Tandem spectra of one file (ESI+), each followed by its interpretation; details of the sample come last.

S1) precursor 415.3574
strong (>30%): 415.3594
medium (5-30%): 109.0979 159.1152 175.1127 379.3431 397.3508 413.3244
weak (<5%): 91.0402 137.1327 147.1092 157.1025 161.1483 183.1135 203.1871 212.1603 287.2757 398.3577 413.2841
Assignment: Low-mass fragments fit 137.1327 C10H17+. Formula: undetermined. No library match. RT 8.1 min.

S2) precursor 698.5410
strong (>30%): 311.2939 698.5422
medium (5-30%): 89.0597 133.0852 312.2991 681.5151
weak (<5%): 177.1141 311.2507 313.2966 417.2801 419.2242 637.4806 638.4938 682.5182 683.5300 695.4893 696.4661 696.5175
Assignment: Tentatively CCCCCCCCCCCCCCCCCC(=O)OCCOCCOCCOCCOCCOCCOCCOCCOCCO or a related isomer (C36H72O11, [M+NH4]+). Likely class: Fatty Acyls. RT 7.9 min.
Possible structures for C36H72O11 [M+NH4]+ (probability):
  CCCCCCCCCCCCCCCCCC(=O)OCCOCCOCCOCCOCCOCCOCCOCCOCCO 69%
  none of these 31%
Peak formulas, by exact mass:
  698.5422 C36H76NO11+ precursor
  681.5151 C36H73O11+ loss of NH3
  311.2939 C20H39O2+
  133.0852 C6H13O3+
  89.0597 C4H9O2+

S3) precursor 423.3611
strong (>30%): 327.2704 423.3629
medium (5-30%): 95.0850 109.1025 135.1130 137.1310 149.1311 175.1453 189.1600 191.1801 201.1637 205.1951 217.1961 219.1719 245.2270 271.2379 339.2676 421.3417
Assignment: The ion is C30H47O+. This scan alone may not settle the call. RT 8.2 min.

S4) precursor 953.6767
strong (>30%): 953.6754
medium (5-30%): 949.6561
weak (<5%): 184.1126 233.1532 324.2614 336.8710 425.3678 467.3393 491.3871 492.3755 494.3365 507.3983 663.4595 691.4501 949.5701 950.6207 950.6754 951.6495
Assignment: Best ion formula, uncertain: C48H98NaO16+. This ion alone may not settle the call. RT 8.1 min.

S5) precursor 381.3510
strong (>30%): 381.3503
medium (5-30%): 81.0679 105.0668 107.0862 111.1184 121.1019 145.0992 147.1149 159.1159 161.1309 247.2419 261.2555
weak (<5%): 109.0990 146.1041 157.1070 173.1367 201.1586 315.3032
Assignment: Best ion formula, uncertain: C28H45+. RT 8.0 min.

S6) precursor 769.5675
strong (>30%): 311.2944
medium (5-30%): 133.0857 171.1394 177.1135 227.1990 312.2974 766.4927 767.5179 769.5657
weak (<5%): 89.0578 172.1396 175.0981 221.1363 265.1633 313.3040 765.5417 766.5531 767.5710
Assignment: Ion C40H81O13+, likely [M+H]+ of C40H80O13; structure open. This scan alone may not settle the call. RT 7.9 min.
Possible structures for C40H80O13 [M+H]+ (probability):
  CCCCCCCCCCCCCCCCCC(=O)OCCOCCOCCOCCOCCOCCOCCOCCOCCOCCOCCO 38%
  none of these 62%
Peak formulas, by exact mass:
  769.5657 C40H81O13+ precursor
  311.2944 C20H39O2+
  227.1990 C14H27O2+
  133.0857 C6H13O3+

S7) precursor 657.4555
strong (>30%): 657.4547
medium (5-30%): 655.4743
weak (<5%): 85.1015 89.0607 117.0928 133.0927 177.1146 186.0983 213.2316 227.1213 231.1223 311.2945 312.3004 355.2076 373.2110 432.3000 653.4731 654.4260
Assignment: Best ion formula, uncertain: C36H65O10+. This scan alone may not settle the call. RT 8.0 min.

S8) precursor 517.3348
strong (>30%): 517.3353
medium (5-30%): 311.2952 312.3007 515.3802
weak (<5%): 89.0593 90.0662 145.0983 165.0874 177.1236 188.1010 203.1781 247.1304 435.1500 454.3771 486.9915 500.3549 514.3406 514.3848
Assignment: Best ion formula, uncertain: C27H49O9+. This scan alone may not settle the call. RT 7.8 min.

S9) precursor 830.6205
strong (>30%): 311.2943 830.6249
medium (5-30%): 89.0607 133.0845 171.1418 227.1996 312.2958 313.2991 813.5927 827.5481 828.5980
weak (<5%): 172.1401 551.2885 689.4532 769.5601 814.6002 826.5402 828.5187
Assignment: Ion C42H88NO14+, likely [M+NH4]+ of C42H84O14; structure open. RT 7.8 min.
Possible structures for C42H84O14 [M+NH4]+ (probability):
  CCCCCCCCCCCCCCCCCC(=O)OCCOCCOCCOCCOCCOCCOCCOCCOCCOCCOCCOCCO 53%
  CCCCCCCCC(CCCCCCCC)C(=O)OCCOCCOCCOCCOCCOCCOCCOCCOCCOCCOCCOCCO 5%
  none of these 42%
Peak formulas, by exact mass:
  830.6249 C42H88NO14+ precursor
  813.5927 C42H85O14+ loss of NH3
  311.2943 C20H39O2+
  227.1996 C14H27O2+
  133.0845 C6H13O3+

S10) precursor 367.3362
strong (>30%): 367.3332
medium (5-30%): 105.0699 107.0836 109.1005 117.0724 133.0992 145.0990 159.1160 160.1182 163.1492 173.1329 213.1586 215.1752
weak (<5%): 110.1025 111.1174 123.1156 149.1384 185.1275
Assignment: The ion is C27H43+. RT 7.8 min.

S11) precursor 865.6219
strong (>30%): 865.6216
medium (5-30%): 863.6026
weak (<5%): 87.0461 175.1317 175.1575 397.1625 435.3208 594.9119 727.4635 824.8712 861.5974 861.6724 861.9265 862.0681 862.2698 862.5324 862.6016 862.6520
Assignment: Best ion formula, uncertain: C44H90NaO14+. This ion alone may not settle the call. RT 8.2 min.

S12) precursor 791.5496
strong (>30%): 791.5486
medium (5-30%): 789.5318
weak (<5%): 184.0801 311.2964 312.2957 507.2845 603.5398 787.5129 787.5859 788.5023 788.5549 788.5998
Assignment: The ion is C40H80NaO13+. This ion alone may not settle the call. RT 7.8 min.

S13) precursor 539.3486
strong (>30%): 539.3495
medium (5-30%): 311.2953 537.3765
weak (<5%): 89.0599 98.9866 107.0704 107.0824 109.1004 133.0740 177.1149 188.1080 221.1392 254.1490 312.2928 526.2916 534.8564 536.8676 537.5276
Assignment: Low-mass fragments fit 109.1004 C8H13+, 107.0704 C4H11O3+, 89.0599 C4H9O2+. Often a marker: 89.0599 (polyethylene glycol unit); isomers are possible. Formula: undetermined. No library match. RT 7.8 min.

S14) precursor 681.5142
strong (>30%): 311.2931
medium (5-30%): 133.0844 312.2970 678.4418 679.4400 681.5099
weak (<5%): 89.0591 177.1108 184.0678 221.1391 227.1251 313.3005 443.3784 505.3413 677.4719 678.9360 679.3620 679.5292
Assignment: Ion C36H73O11+, likely [M+H]+ of C36H72O11; structure open. This scan alone may not settle the call. RT 7.9 min.
Possible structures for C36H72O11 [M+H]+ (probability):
  CCCCCCCCCCCCCCCCCC(=O)OCCOCCOCCOCCOCCOCCOCCOCCOCCO 28%
  none of these 72%
Peak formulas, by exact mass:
  681.5099 C36H73O11+ precursor
  311.2931 C20H39O2+

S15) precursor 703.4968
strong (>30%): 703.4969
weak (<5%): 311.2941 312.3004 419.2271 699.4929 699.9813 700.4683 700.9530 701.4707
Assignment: Best ion formula, uncertain: C36H72NaO11+. This scan alone may not settle the call. RT 7.9 min.

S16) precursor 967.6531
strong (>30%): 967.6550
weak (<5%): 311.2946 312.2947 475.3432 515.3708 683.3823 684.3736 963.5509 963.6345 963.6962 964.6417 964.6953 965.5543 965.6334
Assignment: Best ion formula, uncertain: C48H96NaO17+. This ion alone may not settle the call. RT 7.8 min.

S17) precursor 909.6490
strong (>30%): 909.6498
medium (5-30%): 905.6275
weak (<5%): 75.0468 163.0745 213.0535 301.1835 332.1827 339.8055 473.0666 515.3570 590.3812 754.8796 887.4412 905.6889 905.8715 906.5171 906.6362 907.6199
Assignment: Best ion formula, uncertain: C46H94NaO15+. This ion alone may not settle the call. RT 8.2 min.

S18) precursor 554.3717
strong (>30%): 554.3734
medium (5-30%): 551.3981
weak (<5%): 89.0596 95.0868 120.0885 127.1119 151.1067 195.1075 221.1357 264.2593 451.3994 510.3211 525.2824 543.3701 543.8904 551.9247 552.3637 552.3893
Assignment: Low-mass fragments fit 151.1067 C5H15N2O3+, 127.1119 C8H15O+, 89.0596 C4H9O2+. Often a marker: 89.0596 (polyethylene glycol unit); isomers are possible. Formula: undetermined. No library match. RT 8.1 min.

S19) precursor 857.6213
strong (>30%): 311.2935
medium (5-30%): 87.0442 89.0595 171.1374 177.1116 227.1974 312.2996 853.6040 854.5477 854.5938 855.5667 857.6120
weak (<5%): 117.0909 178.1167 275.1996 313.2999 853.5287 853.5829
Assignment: Best ion formula, uncertain: C44H89O15+. This scan alone may not settle the call. RT 7.8 min.
Possible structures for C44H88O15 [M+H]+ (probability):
  CCCCCCCCCCCCCCCCCC(=O)OCCOCCOCCOCCOCCOCCOCCOCCOCCOCCOCCOCCOCCO (in silico) 12%
  none of these 88%
Peak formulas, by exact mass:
  857.6120 C44H89O15+ precursor
  311.2935 C20H39O2+
  177.1116 C8H17O4+
  171.1374 C10H19O2+
  117.0909 C6H13O2+
  89.0595 C4H9O2+
  87.0442 C4H7O2+

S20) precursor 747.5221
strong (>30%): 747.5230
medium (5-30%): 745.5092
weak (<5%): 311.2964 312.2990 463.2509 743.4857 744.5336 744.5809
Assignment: Best ion formula, uncertain: C38H76NaO12+. This scan alone may not settle the call. RT 7.9 min.

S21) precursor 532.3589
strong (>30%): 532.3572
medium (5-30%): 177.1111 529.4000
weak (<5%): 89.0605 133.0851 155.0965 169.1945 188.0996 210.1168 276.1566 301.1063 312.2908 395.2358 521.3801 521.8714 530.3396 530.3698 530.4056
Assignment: Low-mass fragments fit 169.1945 C12H25+. Formula: undetermined. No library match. RT 8.1 min.

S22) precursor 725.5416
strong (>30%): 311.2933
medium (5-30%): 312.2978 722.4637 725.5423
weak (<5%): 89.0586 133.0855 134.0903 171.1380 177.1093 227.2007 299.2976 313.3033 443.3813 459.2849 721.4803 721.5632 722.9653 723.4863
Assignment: Best ion formula, uncertain: C38H77O12+. This ion alone may not settle the call. RT 7.9 min.
Peak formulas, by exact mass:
  725.5423 C38H77O12+ precursor
  311.2933 C20H39O2+
  133.0855 C6H13O3+

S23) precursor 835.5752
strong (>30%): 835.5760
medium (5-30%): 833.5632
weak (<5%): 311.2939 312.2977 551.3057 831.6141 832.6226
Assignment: Best ion formula, uncertain: C42H84NaO14+. This ion alone may not settle the call. RT 7.8 min.

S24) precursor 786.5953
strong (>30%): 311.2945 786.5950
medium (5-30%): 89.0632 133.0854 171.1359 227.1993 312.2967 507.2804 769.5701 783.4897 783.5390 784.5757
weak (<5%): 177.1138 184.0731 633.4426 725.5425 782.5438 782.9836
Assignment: Best ion formula, uncertain: C40H84NO13+. This ion alone may not settle the call. RT 7.9 min.
Peak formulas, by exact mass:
  786.5950 C40H84NO13+ precursor
  311.2945 C20H39O2+
  227.1993 C14H27O2+
  133.0854 C6H13O3+

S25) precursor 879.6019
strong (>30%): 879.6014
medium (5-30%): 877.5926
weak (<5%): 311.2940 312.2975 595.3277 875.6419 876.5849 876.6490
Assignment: Best ion formula, uncertain: C44H88NaO15+. This ion alone may not settle the call. RT 7.8 min.
